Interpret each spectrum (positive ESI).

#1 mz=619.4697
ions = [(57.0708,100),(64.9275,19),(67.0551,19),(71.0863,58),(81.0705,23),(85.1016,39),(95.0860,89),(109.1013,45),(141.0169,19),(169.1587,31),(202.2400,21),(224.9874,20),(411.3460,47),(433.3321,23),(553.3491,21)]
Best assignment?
Small ions: 109.1013 C8H13+, 95.0860 C7H11+, 85.1016 C6H13+, 81.0705 C6H9+, 71.0863 C5H11+. RT = 1282 s

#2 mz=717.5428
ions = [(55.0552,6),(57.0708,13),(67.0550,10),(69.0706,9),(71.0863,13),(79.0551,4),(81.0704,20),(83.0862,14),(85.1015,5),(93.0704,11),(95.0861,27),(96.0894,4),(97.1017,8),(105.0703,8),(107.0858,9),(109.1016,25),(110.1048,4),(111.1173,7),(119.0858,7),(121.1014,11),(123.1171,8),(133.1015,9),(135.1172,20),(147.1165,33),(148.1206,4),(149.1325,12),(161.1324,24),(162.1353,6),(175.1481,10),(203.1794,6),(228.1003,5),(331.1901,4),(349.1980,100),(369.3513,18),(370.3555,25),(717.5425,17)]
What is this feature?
Small ions: 135.1172 C10H15+, 133.1015 C10H13+, 123.1171 C9H15+, 121.1014 C9H13+, 119.0858 C9H11+, 111.1173 C8H15+, 109.1016 C8H13+, 107.0858 C8H11+, 105.0703 C8H9+, 97.1017 C7H13+, 95.0861 C7H11+, 93.0704 C7H9+, 85.1015 C6H13+, 83.0862 C6H11+, 81.0704 C6H9+, 71.0863 C5H11+. RT = 1274 s

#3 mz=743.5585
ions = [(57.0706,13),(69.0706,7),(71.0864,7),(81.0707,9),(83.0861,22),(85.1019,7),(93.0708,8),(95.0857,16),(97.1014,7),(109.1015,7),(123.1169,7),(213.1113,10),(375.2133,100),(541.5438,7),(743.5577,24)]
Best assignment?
Small ions: 123.1169 C9H15+, 109.1015 C8H13+, 97.1014 C7H13+, 95.0857 C7H11+, 85.1019 C6H13+, 83.0861 C6H11+. RT = 1316 s

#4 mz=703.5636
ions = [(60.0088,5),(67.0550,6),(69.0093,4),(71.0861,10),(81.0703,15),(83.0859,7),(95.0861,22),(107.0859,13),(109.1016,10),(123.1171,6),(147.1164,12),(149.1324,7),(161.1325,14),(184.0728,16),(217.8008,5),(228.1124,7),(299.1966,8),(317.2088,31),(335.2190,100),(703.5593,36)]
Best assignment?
Best ion formula, uncertain: C45H76NaO4+. RT = 1278 s

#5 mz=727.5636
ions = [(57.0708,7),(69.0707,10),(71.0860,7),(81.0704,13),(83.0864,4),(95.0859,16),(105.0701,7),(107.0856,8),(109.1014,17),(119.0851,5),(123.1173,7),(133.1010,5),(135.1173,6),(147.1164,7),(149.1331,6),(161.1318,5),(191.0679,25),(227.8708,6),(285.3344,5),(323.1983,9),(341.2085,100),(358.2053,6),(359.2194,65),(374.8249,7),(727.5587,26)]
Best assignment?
Best ion formula, uncertain: C47H76NaO4+. RT = 1320 s

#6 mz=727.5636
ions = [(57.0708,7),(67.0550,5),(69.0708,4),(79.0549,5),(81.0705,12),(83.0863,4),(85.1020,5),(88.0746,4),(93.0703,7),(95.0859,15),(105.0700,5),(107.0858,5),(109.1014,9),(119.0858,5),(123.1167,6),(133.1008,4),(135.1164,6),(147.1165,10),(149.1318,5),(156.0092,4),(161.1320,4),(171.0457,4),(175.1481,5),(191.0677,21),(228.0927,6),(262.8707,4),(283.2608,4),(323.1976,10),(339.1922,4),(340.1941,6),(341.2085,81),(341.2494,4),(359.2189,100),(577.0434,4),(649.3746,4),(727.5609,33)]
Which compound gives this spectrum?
Best ion formula, uncertain: C47H76NaO4+. RT = 1288 s

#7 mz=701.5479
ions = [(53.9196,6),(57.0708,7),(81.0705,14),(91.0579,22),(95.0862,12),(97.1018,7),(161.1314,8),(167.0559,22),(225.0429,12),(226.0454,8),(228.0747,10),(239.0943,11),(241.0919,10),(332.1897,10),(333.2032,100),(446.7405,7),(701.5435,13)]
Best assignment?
Small ions: 97.1018 C7H13+, 95.0862 C7H11+, 81.0705 C6H9+. RT = 1307 s

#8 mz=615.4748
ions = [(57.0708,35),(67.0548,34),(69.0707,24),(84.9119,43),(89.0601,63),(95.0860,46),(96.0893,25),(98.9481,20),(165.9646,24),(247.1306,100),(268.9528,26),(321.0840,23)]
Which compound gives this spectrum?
Small ions: 95.0860 C7H11+, 89.0601 C4H9O2+, 67.0548 C5H7+. Commonly read as 89.0601 (polyethylene glycol unit), though other structures fit. RT = 1319 s

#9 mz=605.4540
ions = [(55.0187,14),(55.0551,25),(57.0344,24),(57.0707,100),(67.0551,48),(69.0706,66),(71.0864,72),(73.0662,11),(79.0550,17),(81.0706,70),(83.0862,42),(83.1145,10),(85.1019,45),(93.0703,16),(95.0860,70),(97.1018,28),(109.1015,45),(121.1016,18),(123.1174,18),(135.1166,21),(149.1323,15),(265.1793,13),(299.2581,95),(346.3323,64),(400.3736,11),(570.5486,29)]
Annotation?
Small ions: 123.1174 C9H15+, 121.1016 C9H13+, 109.1015 C8H13+, 97.1018 C7H13+, 95.0860 C7H11+, 93.0703 C7H9+, 85.1019 C6H13+, 83.0862 C6H11+, 81.0706 C6H9+, 79.0550 C6H7+. RT = 1277 s

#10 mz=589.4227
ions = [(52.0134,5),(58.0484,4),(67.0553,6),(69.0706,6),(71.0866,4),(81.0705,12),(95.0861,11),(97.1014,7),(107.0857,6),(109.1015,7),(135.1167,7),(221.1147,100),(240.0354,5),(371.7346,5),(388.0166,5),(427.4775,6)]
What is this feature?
Best ion formula, uncertain: C32H62O7P+. This scan alone may not settle the call. Much of the strong signal is not assigned to this ion. RT = 1286 s

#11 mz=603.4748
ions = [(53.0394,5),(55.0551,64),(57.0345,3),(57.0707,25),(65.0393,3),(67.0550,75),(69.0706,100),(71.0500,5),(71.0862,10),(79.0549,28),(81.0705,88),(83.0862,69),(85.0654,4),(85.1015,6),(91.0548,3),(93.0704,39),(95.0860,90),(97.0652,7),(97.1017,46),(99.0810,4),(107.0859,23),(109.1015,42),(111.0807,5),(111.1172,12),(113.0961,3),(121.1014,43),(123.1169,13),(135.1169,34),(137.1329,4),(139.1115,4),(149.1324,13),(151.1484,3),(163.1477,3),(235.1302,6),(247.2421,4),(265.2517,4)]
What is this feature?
Small ions: 135.1169 C10H15+, 123.1169 C9H15+, 121.1014 C9H13+, 111.1172 C8H15+, 109.1015 C8H13+, 107.0859 C8H11+, 97.1017 C7H13+, 97.0652 C6H9O+, 95.0860 C7H11+, 93.0704 C7H9+, 85.1015 C6H13+, 83.0862 C6H11+, 81.0705 C6H9+, 79.0549 C6H7+, 71.0862 C5H11+. RT = 1324 s

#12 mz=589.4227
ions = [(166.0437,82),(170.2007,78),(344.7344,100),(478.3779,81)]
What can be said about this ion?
Best ion formula, uncertain: C32H62O7P+. This scan alone may not settle the call. RT = 1315 s

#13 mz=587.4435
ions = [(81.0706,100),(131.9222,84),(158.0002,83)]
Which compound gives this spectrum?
Best ion formula, uncertain: C33H64O6P+. This scan alone may not settle the call. RT = 1286 s

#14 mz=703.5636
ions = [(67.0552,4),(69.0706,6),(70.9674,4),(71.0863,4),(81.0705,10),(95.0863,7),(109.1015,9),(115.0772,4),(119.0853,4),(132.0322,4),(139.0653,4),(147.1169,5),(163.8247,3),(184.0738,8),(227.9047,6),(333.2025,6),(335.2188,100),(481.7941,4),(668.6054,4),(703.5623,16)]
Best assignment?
Small ions: 109.1015 C8H13+, 95.0863 C7H11+, 81.0705 C6H9+, 69.0706 C5H9+. RT = 1329 s

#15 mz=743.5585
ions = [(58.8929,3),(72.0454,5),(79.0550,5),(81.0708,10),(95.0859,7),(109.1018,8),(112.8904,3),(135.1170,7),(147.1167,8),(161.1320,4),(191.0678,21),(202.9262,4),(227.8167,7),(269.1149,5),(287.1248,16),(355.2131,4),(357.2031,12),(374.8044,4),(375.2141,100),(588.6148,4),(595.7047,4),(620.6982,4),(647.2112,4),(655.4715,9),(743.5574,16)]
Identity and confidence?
Best ion formula, uncertain: C47H76NaO5+. RT = 1275 s

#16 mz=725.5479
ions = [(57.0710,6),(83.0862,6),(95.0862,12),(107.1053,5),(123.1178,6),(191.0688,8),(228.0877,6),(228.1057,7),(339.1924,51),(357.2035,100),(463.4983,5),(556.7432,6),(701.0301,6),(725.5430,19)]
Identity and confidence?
Small ions: 123.1178 C9H15+, 95.0862 C7H11+, 83.0862 C6H11+. RT = 1293 s

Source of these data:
Sample origin: Homo sapiens
Instrument: Q Exactive Plus
Study design: Blood plasma lipid extracts from lean non-diabetic, obese non-diabetic and obese type 2 diabetic individuals were profiled to identify and quantify oxidized complex lipids (epilipidome). The design compares three phenotype groups with about 50 individuals each.
Run details: extract: MTBE/methanol; material: blood plasma; clinical group: lean, no diabetes
Project: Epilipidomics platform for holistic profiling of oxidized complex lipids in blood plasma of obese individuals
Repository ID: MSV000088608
